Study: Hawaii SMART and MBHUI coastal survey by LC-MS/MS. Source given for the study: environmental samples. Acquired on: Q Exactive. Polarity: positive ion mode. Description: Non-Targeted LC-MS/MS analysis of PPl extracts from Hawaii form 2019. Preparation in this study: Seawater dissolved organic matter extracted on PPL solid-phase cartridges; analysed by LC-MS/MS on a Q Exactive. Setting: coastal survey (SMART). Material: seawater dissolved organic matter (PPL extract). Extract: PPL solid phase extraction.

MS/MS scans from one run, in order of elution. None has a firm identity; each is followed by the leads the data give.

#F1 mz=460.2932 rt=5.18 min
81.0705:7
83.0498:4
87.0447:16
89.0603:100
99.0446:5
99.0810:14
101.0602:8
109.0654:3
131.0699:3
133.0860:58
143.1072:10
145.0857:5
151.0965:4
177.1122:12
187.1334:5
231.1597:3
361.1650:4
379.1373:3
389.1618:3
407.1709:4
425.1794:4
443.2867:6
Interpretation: Fragments with one fitting formula: 143.1072 C8H15O2+, 133.0860 C6H13O3+, 101.0602 C5H9O2+, 99.0810 C6H11O+, 89.0603 C4H9O2+, 87.0447 C4H7O2+, 81.0705 C6H9+. Possible markers: 133.0860 (polyethylene glycol unit), 89.0603 (polyethylene glycol unit).

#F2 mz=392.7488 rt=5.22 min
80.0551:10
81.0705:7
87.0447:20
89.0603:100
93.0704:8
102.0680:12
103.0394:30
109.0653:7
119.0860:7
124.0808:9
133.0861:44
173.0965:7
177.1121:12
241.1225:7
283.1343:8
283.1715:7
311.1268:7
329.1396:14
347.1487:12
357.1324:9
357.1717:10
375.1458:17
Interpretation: Fragments with one fitting formula: 133.0861 C6H13O3+, 119.0860 C9H11+, 109.0653 C7H9O+, 103.0394 C4H7O3+, 93.0704 C7H9+, 89.0603 C4H9O2+, 87.0447 C4H7O2+, 81.0705 C6H9+. Possible markers: 133.0861 (polyethylene glycol unit), 89.0603 (polyethylene glycol unit).

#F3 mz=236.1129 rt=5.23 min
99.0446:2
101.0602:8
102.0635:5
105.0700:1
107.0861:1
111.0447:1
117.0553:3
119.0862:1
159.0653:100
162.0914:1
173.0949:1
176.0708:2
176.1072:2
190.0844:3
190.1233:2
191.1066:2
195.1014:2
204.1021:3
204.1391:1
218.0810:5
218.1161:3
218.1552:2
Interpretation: [M+NH4]+ of C9H14O6, probably triacetin, CC(=O)OCC(COC(C)=O)OC(C)=O. Confidence 0.80.
Possible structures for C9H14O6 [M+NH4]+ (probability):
triacetin, CC(=O)OCC(COC(C)=O)OC(C)=O 80%
1,1-diacetyloxypropan-2-yl acetate, CC(=O)OC(C)C(OC(C)=O)OC(C)=O 4%
other 16%
Fragment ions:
101.0602 C5H9O2+
159.0653 C7H11O4+ loss of C2H7NO2

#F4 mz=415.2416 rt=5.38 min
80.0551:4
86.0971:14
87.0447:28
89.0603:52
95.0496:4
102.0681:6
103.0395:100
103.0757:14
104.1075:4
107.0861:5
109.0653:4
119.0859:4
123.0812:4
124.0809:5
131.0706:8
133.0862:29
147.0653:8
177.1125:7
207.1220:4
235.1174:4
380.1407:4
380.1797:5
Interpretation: Fragments with one fitting formula: 133.0862 C6H13O3+, 131.0706 C6H11O3+, 103.0757 C5H11O2+, 103.0395 C4H7O3+, 89.0603 C4H9O2+, 87.0447 C4H7O2+, 86.0971 C5H12N+. Possible markers: 133.0862 (polyethylene glycol unit), 89.0603 (polyethylene glycol unit).

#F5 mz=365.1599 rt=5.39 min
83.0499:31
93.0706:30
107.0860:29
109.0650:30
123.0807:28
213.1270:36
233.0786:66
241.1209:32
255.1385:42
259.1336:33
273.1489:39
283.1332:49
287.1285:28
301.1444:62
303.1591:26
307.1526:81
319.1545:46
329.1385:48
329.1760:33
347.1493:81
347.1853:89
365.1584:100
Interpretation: Ion C19H25O7+, likely [M+H]+ of C19H24O7; structure open. A better scan would help confirm this. Confidence 0.81.
Fragment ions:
83.0499 C5H7O+
93.0706 C7H9+
107.0860 C8H11+
109.0650 C7H9O+
123.0807 C8H11O+
255.1385 C17H19O2+
259.1336 C16H19O3+
273.1489 C17H21O3+ loss of C2H4O4
283.1332 C18H19O3+ loss of CH6O4
287.1285 C17H19O4+ loss of C2H6O3
301.1444 C18H21O4+ loss of CH2O2 + H2O
303.1591 C18H23O4+ loss of CH2O3
319.1545 C18H23O5+ loss of CH2O2
329.1385 C19H21O5+ loss of 2 H2O
347.1493 C19H23O6+ loss of H2O
365.1584 precursor

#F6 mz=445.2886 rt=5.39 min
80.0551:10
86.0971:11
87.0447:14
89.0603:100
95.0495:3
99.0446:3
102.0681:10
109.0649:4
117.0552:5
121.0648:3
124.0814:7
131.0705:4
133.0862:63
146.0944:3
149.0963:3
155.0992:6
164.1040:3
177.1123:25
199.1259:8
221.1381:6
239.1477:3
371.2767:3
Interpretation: Fragments with one fitting formula: 133.0862 C6H13O3+, 117.0552 C5H9O3+, 89.0603 C4H9O2+, 87.0447 C4H7O2+, 86.0971 C5H12N+. Possible markers: 133.0862 (polyethylene glycol unit), 89.0603 (polyethylene glycol unit).

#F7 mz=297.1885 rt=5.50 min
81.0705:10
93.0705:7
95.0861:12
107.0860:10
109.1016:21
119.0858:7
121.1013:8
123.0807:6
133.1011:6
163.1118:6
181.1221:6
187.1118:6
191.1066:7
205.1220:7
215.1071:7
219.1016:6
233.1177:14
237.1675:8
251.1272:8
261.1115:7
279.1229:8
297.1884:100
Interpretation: Precursor loses C2H4O2 to 237.1675. Fragments with one fitting formula: 163.1118 C11H15O+, 133.1011 C10H13+, 123.0807 C8H11O+, 121.1013 C9H13+, 119.0858 C9H11+, 109.1016 C8H13+, 107.0860 C8H11+, 95.0861 C7H11+, 93.0705 C7H9+, 81.0705 C6H9+.

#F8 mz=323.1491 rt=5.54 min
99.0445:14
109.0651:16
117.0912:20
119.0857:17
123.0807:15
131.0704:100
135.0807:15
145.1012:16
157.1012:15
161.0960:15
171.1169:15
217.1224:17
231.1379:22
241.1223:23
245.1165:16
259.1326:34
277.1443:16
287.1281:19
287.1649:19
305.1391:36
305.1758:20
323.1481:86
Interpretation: Ion C17H23O6+, likely [M+H]+ of C17H22O6; structure open. Confidence 0.80.
Fragment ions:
99.0445 C5H7O2+
109.0651 C7H9O+
117.0912 C6H13O2+
119.0857 C9H11+
123.0807 C8H11O+
131.0704 C6H11O3+
135.0807 C9H11O+
145.1012 C11H13+
157.1012 C12H13+
161.0960 C11H13O+
171.1169 C13H15+
217.1224 C14H17O2+
231.1379 C15H19O2+ loss of C2H4O4
241.1223 C16H17O2+ loss of CH6O4
277.1443 C16H21O4+ loss of CH2O2
287.1281 C17H19O4+ loss of 2 H2O
305.1391 C17H21O5+ loss of H2O
323.1481 precursor

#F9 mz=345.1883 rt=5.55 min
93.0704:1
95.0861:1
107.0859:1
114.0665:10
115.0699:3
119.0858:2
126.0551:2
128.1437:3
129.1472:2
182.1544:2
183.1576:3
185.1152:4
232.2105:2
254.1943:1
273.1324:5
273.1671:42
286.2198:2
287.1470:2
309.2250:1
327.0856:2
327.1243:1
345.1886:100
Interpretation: Ion C15H30NaO7+, likely [M+Na]+ of C15H30O7; structure open. A better scan would help confirm this. Confidence 0.89.
Possible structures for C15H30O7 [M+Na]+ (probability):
CCCCOCCOCCOCCOCCOCCC(=O)O 9%
CC(O)COC(C)COC(C)COC(C)COCCC(=O)O 9%
CC(O)COC(C)COC(C)COC(C)COC(C)C(=O)O (in silico) 6%
other 76%
Fragment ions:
185.1152 C8H18NaO3+
273.1324 C11H22NaO6+ loss of C4H8O
273.1671 C12H26NaO5+ loss of C3H4O2
287.1470 C12H24NaO6+ loss of C3H6O
345.1886 precursor

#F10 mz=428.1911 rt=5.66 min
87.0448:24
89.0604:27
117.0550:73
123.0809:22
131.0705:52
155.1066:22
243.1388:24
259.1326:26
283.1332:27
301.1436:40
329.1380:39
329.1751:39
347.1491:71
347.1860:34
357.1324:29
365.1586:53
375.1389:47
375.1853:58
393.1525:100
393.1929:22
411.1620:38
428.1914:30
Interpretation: Ion C20H30NO9+, likely [M+NH4]+ of C20H26O9; structure open. Confidence 0.93.
Fragment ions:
87.0448 C4H7O2+
89.0604 C4H9O2+
117.0550 C5H9O3+
123.0809 C8H11O+
131.0705 C6H11O3+
155.1066 C9H15O2+
243.1388 C16H19O2+
283.1332 C18H19O3+
301.1436 C18H21O4+
347.1491 C19H23O6+ loss of CH7NO3
428.1914 precursor

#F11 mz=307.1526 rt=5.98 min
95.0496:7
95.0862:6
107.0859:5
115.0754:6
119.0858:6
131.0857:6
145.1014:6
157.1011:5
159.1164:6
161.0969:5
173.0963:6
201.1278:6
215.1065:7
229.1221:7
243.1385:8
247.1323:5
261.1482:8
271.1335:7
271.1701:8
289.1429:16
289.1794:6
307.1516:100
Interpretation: Precursor loses H2O to 289.1429, CH2O2 to 261.1482, C2H4O2 to 247.1323. Fragments with one fitting formula: 145.1014 C11H13+, 131.0857 C10H11+, 119.0858 C9H11+, 115.0754 C6H11O2+, 107.0859 C8H11+, 95.0862 C7H11+, 95.0496 C6H7O+.

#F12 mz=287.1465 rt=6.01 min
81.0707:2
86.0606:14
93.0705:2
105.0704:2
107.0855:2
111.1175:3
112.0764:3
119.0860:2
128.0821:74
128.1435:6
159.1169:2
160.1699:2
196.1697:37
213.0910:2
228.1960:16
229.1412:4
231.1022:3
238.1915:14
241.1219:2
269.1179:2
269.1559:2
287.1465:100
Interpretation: Fragments with one fitting formula: 128.1435 C8H18N+, 128.0821 C5H10N3O+, 86.0606 C4H8NO+.

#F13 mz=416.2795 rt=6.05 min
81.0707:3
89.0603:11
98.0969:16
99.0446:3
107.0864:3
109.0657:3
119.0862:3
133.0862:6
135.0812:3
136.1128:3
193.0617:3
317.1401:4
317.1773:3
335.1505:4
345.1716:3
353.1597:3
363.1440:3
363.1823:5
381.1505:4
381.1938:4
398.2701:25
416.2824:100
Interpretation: Ion C25H38NO4+, likely [M+H]+ of C25H37NO4; structure open. Confidence 0.80.
Fragment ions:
81.0707 C6H9+
98.0969 C6H12N+
99.0446 C5H7O2+
107.0864 C8H11+
109.0657 C7H9O+
119.0862 C9H11+
135.0812 C9H11O+
136.1128 C9H14N+
398.2701 C25H36NO3+ loss of H2O
416.2824 precursor

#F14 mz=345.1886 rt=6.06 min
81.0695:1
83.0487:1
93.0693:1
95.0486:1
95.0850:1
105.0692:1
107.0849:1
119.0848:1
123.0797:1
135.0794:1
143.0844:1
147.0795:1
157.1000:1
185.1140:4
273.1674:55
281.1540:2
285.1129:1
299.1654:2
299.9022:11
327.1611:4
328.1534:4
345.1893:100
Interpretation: Tentative composition C15H30NaO7+. Another ion of the same compound would help confirm this. Confidence 0.70.
Fragment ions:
273.1674 C12H26NaO5+ loss of C3H4O2
345.1893 precursor

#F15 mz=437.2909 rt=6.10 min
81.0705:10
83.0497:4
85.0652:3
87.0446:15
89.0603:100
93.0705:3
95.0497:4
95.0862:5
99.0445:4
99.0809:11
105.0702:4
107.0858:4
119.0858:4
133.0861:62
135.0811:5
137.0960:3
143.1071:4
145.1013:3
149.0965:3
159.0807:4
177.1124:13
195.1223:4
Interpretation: Fragments with one fitting formula: 133.0861 C6H13O3+, 99.0809 C6H11O+, 95.0862 C7H11+, 89.0603 C4H9O2+, 87.0446 C4H7O2+, 81.0705 C6H9+. Possible markers: 133.0861 (polyethylene glycol unit), 89.0603 (polyethylene glycol unit). Candidate ion formulas, none certain: C25H41O6+, score 0.46.

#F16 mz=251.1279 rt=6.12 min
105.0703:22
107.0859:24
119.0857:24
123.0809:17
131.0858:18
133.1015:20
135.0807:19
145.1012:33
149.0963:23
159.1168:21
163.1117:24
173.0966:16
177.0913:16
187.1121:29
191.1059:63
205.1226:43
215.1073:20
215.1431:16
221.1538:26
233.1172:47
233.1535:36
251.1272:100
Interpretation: Ion C14H19O4+, likely [M+H]+ of C14H18O4; structure open. Confidence 0.84.
Fragment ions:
105.0703 C8H9+
107.0859 C8H11+
119.0857 C9H11+
123.0809 C8H11O+
131.0858 C10H11+
133.1015 C10H13+
135.0807 C9H11O+
145.1012 C11H13+
149.0963 C10H13O+
159.1168 C12H15+ loss of C2H4O4
163.1117 C11H15O+ loss of C3H4O3
173.0966 C12H13O+ loss of C2H6O3
177.0913 C11H13O2+ loss of C3H6O2
187.1121 C13H15O+ loss of CH2O2 + H2O
205.1226 C13H17O2+ loss of CH2O2
215.1073 C14H15O2+ loss of 2 H2O
233.1172 C14H17O3+ loss of H2O
251.1272 precursor

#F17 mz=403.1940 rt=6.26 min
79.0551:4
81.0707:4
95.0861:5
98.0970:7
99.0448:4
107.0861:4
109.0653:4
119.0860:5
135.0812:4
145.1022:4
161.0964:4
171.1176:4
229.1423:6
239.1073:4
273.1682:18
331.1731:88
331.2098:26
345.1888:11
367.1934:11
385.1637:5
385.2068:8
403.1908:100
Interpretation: Fragments with one fitting formula: 119.0860 C9H11+, 109.0653 C7H9O+, 107.0861 C8H11+, 98.0970 C6H12N+, 95.0861 C7H11+.

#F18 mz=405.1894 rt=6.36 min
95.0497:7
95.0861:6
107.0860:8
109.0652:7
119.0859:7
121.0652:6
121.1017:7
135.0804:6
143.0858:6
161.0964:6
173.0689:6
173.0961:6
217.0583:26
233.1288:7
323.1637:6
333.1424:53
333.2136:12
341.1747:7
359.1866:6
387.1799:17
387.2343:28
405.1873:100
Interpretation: Precursor loses H2O to 387.1799, CH2O2 + H2O to 341.1747. Fragments with one fitting formula: 143.0858 C11H11+, 135.0804 C9H11O+, 121.1017 C9H13+, 121.0652 C8H9O+, 119.0859 C9H11+, 109.0652 C7H9O+, 107.0860 C8H11+, 95.0861 C7H11+, 95.0497 C6H7O+.

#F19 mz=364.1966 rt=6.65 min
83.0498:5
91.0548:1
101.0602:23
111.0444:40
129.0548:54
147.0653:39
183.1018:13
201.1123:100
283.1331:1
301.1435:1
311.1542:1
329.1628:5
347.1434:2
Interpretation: [M+NH4]+ of C16H26O8; best candidate, uncertain: 6-[4-(5-carboxypentanoyloxy)butoxy]-6-oxohexanoic acid, O=C(O)CCCCC(=O)OCCCCOC(=O)CCCCC(=O)O. Confidence 0.63.
Possible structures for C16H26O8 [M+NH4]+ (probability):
6-[4-(5-carboxypentanoyloxy)butoxy]-6-oxohexanoic acid, O=C(O)CCCCC(=O)OCCCCOC(=O)CCCCC(=O)O 63%
6-[3-(5-carboxypentanoyloxy)butoxy]-6-oxohexanoic acid, CC(CCOC(=O)CCCCC(=O)O)OC(=O)CCCCC(=O)O 15%
other 22%
Fragment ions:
83.0498 C5H7O+
101.0602 C5H9O2+
111.0444 C6H7O2+
129.0548 C6H9O3+
147.0653 C6H11O4+
183.1018 C10H15O3+
201.1123 C10H17O4+

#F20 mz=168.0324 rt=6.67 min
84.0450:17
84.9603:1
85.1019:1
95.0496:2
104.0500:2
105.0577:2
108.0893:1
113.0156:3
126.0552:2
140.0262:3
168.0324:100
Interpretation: Fragments with one fitting formula: 104.0500 C7H6N+, 95.0496 C6H7O+.

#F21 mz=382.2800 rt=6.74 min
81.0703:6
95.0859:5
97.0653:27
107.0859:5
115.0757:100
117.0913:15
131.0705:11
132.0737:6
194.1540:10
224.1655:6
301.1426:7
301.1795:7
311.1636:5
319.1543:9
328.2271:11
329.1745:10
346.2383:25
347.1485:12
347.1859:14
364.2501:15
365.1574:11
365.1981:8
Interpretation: Ion C18H40NO7+, likely [M+NH4]+ of C18H36O7; structure open. A better scan would help confirm this. Confidence 0.89.
Fragment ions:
81.0703 C6H9+
95.0859 C7H11+
97.0653 C6H9O+
107.0859 C8H11+
115.0757 C6H11O2+
117.0913 C6H13O2+
131.0705 C6H11O3+
194.1540 C12H20NO+

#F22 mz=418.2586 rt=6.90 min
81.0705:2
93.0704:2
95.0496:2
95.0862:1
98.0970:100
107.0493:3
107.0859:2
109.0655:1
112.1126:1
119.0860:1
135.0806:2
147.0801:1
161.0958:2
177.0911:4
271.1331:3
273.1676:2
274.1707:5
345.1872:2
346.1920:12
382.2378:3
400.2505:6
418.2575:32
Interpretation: Tentative composition C24H36NO5+. Confidence 0.80.
Fragment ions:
98.0970 C6H12N+
177.0911 C11H13O2+
400.2505 C24H34NO4+ loss of H2O
418.2575 precursor
